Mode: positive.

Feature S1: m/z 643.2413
strong (>30%): 583.2191 [C32H31N4O7+ (loss of C2H4O2)]
medium (5-30%): 441.1933 555.2241 [C31H31N4O6+ (loss of C3H4O3)] 643.2447 [C34H35N4O9+ (precursor)]
weak (<5%): 102.9795 366.9862 467.1739 469.1868 512.0527 593.0455 615.2419
Result: Likely formula C34H34N4O9 ([M+H]+, ion C34H35N4O9+). It comes off at 321 s.

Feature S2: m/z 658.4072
strong (>30%): 81.0701 [C6H9+] 517.3886 [C32H53O5+ (loss of C2H8NO4P)]
medium (5-30%): 79.0544 [C6H7+] 85.0650 [C5H9O+] 91.0543 [C7H7+] 93.0699 [C7H9+] 95.0856 [C7H11+] 105.0697 [C8H9+] 107.0857 [C8H11+] 109.1015 [C8H13+] 119.0855 [C9H11+] 121.1011 [C9H13+] 147.1175 [C11H15+] 165.1278 [C11H17O+] 208.1692 [C13H22NO+] 226.1806 [C13H24NO2+] 380.1826 [C16H31NO7P+] 640.3977 [C34H59NO8P+ (loss of H2O)]
Result: Ion formula probably C34H61NO9P+. It comes off at 322 s.

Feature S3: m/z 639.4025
strong (>30%): 639.4012 [C40H56NaO5+ (precursor)]
medium (5-30%): 563.3503 581.3614 621.3892
weak (<5%): 109.0263 [C4H6NaO2+] 144.1790 193.0835 [C9H14NaO3+] 398.1687 441.1140 457.2704 [C29H38NaO3+ (loss of C11H18O2)] 475.2787 489.2950 533.3240 [C32H46NaO5+ (loss of C8H10)] 547.3398 [C33H48NaO5+ (loss of C7H8)] 561.2493 579.0739 603.3803 611.6519
Result: Likely formula C40H56O5 ([M+Na]+, ion C40H56NaO5+). This ion alone may not settle the call. It comes off at 324 s.

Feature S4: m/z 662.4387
strong (>30%): 521.4200 [C32H57O5+ (loss of C2H8NO4P)]
medium (5-30%): 81.0700 [C6H9+] 83.0858 [C6H11+] 93.0699 [C7H9+] 95.0855 [C7H11+] 107.0857 [C8H11+] 109.1014 [C8H13+] 121.1011 [C9H13+] 136.0619 149.1328 [C11H17+] 167.1437 [C11H19O+] 241.1799 [C14H25O3+] 337.2749
weak (<5%): 79.0546 97.0650 97.1012 123.1169 [C9H15+] 259.1900 [C14H27O4+]
Result: Ion formula probably C34H65NO9P+. It comes off at 324 s.

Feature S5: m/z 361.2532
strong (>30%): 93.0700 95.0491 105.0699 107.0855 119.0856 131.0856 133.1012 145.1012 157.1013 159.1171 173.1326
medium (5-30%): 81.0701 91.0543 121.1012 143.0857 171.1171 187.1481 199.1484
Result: Ranked ion formulas (unconfirmed): C26H33O+ 0.87. Under C26H33O+: fragments: 199.1484 C15H19+, 187.1481 C14H19+, 173.1326 C13H17+, 171.1171 C13H15+, 159.1171 C12H15+, 157.1013 C12H13+, 145.1012 C11H13+, 143.0857 C11H11+, 133.1012 C10H13+, 131.0856 C10H11+, 121.1012 C9H13+, 119.0856 C9H11+, 107.0855 C8H11+, 105.0699 C8H9+, 95.0491 C6H7O+, 93.0700 C7H9+, 91.0543 C7H7+, 81.0701 C6H9+. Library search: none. It comes off at 325 s.

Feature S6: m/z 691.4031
strong (>30%): 691.4038 [C36H60NaO11+ (precursor)]
medium (5-30%): 109.1014 [C8H13+] 413.1775 [C18H30NaO9+] 519.2958 [C29H43O8+ (loss of C7H17NaO3)] 550.4911
weak (<5%): 81.0703 [C6H9+] 91.0390 [C3H7O3+] 93.0697 [C7H9+] 95.0855 [C7H11+] 97.0284 [C5H5O2+] 135.1170 [C10H15+] 229.1419 [C10H22NaO4+] 243.0834 [C9H16NaO6+]
Result: Ion formula probably C36H60NaO11+. It comes off at 327 s.

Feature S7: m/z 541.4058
strong (>30%): 81.0703 [C6H9+] 93.0701 [C7H9+] 105.0698 [C8H9+] 107.0854 [C8H11+] 119.0858 [C9H11+] 121.1011 [C9H13+] 131.0858 [C10H11+] 133.1013 [C10H13+] 143.0858 [C11H11+] 145.1012 [C11H13+] 147.1172 [C11H15+] 157.1012 [C12H13+] 159.1172 [C12H15+] 169.1014 [C13H13+] 171.1172 [C13H15+]
medium (5-30%): 109.1013 [C8H13+] 173.1329 [C13H17+] 183.1174 [C14H15+]
Result: Ion formula probably C38H53O2+. It comes off at 327 s.
Possible structures for C38H52O2 [M+H]+ (probability): CC(C=CC=C(C)C=CC1=C(C)CC(O)CC1(C)C)=CC=CC=C(C)C=CC=C(C)C=CC1CCC(O)C=C1C (0.24) | CC(C=CC=C(C)C=CC1=C(C)CC(O)CC1C)=CC=CC=C(C)C=CC=C(C)C=CC1=C(C)CC(O)CC1C (0.11) | CC(C=CC=C(C)C=CC1=CCC(O)CC1(C)C)=CC=CC=C(C)C=CC=C(C)C=CC1C=CC(O)CC1(C)C (0.05) | CC(C=CC=C(C)C=CC1=C(C)CC(O)C1(C)C)=CC=CC=C(C)C=CC=C(C)C=CC1=C(C)CC(O)C1(C)C (0.03) | something else (0.57)

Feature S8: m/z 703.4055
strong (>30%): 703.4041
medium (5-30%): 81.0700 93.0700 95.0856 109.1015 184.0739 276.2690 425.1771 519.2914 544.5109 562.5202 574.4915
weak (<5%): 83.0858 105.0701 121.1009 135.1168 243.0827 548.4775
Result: Small ions: 135.1168 C10H15+, 121.1009 C9H13+, 109.1015 C8H13+, 105.0701 C8H9+, 95.0856 C7H11+, 93.0700 C7H9+, 83.0858 C6H11+, 81.0700 C6H9+. Formula: undetermined. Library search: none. It comes off at 327 s.

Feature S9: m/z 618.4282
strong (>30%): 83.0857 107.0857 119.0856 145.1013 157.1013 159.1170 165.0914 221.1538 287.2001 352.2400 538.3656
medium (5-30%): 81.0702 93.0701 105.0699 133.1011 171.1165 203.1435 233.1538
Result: Small ions: 171.1165 C13H15+, 165.0914 C10H13O2+, 159.1170 C12H15+, 157.1013 C12H13+, 145.1013 C11H13+, 133.1011 C10H13+, 119.0856 C9H11+, 107.0857 C8H11+, 105.0699 C8H9+, 93.0701 C7H9+, 83.0857 C6H11+, 81.0702 C6H9+. Ranked ion formulas (unconfirmed): C36H61NO5P+ 0.27. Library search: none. It comes off at 329 s.

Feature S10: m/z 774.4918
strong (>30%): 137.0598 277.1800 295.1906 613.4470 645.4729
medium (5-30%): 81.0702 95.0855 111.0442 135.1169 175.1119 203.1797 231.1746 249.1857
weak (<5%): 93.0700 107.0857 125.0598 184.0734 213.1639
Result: Small ions: 137.0598 C8H9O2+, 135.1169 C10H15+, 111.0442 C6H7O2+, 95.0855 C7H11+, 81.0702 C6H9+. Formula: undetermined. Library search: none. It comes off at 329 s.

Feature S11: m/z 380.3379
strong (>30%): 89.0598 133.0859 195.1229 [C8H19O5+ (loss of C12H27N)] 363.3103 [C20H43O5+ (loss of NH3)]
medium (5-30%): 85.1014 [C6H13+] 107.0703 [C4H11O3+] 177.1133 380.3326
weak (<5%): 127.0168 188.0712
Result: [M+NH4]+ of C20H42O5; probably 3,6,9,12-Tetraoxatetracosan-1-ol, CCCCCCCCCCCCOCCOCCOCCOCCO or a near isomer. It comes off at 329 s.
Possible structures for C20H42O5 [M+NH4]+ (probability): 3,6,9,12-Tetraoxatetracosan-1-ol, CCCCCCCCCCCCOCCOCCOCCOCCO (0.83) | 2-[2-[2-[2-(3-methylundecoxy)ethoxy]ethoxy]ethoxy]ethanol, CCCCCCCCC(C)CCOCCOCCOCCOCCO (0.06) | something else (0.11)

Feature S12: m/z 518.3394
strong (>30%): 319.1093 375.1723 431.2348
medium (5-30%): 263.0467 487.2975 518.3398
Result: Mass differences fit CH5N to 487.2975. Ranked ion formulas (unconfirmed): C30H49NO4P+ 0.43. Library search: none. It comes off at 333 s.

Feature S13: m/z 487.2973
strong (>30%): 263.0468 [C13H12O4P+] 319.1095 [C17H20O4P+ (loss of C12H24)] 375.1725 [C21H28O4P+ (loss of C8H16)]
medium (5-30%): 431.2350 [C25H36O4P+ (loss of C4H8)]
weak (<5%): 487.2968 [C29H44O4P+ (precursor)]
Result: Tentatively CC(C)(C)c1cc2c(c(C(C)(C)C)c1)OP(=O)(O)Oc1c(cc(C(C)(C)C)cc1C(C)(C)C)C2 (C29H43O4P, [M+H]+). Class: Organic phosphoric acids and derivatives. It comes off at 334 s.
Possible structures for C29H43O4P [M+H]+ (probability): CC(C)(C)c1cc2c(c(C(C)(C)C)c1)OP(=O)(O)Oc1c(cc(C(C)(C)C)cc1C(C)(C)C)C2 (0.54) | CC(C)(C)c1ccc2c(C(C)(C)C)c1Cc1c(C(C)(C)C)ccc(c1C(C)(C)C)OP(=O)(O)O2 (0.04) | COP1(=O)Oc2c(cc(C(C)(C)C)cc2C(C)(C)C)-c2cc(C(C)(C)C)cc(C(C)(C)C)c2O1 (0.04) | CC(C)(C)c1cc2c(c(C(C)(C)C)c1)Cc1c(cc(C(C)(C)C)cc1C(C)(C)C)OP(=O)(O)O2 (0.04) | something else (0.34)

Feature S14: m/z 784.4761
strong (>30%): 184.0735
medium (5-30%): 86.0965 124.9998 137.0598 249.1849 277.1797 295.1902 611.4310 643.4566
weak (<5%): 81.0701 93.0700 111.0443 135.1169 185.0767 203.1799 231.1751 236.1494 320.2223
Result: Mass differences fit C2H8NO4P to 643.4566. Small ions: 137.0598 C8H9O2+, 86.0965 C5H12N+. Formula: undetermined. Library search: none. It comes off at 334 s.

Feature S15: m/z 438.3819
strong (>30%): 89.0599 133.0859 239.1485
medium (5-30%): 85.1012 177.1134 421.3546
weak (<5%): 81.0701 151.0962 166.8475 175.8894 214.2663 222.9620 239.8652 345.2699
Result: Small ions: 133.0859 C6H13O3+, 89.0599 C4H9O2+, 85.1012 C6H13+. Possible markers: 133.0859 (polyethylene glycol unit), 89.0599 (polyethylene glycol unit). Formula: undetermined. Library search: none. It comes off at 335 s.

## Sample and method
Species: Cucumis melo
MS platform: Q Exactive
Study design: Melon plants were inoculated with Pseudomonas strains (1606, 3610, or both) or Bacbacillus FZB42 and compared with uninoculated controls. Metabolites were profiled in roots, stems, leaves and soil to see how bacterization alters the metabolome.
Sample: material: leaf 1; treatment: Pseudomonas 3610
Project: bacterized plants
Repository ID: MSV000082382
